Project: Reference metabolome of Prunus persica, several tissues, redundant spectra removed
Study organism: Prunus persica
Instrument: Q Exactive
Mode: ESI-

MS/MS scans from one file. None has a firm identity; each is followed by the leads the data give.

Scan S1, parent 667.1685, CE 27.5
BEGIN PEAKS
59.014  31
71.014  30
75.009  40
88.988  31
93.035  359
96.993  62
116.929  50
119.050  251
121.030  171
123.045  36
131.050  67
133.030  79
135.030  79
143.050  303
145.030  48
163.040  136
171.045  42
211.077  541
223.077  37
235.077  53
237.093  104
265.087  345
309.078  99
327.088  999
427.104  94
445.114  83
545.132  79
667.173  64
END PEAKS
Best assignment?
Low-mass fragments fit 93.035 C6H5O-. Often a marker: 93.035 (phenolate); isomers are possible. Ranked ion formulas (unconfirmed): C33H31O15- (97% of fragment height). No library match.

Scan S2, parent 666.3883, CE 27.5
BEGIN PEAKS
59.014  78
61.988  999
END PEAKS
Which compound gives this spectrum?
Low-mass fragments fit 59.014 C2H3O2-. Ranked ion formulas (unconfirmed): C32H60NO11S- (76% of fragment height). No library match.

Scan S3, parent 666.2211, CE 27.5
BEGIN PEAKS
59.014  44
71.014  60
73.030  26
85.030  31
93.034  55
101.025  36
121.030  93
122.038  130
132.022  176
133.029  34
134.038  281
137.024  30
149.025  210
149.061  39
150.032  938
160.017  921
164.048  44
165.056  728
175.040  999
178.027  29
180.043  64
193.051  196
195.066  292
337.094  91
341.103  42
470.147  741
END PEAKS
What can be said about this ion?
Low-mass fragments fit 93.034 C6H5O-, 71.014 C3H3O2-. Ranked ion formulas (unconfirmed): C34H36NO13- (100% of fragment height). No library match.
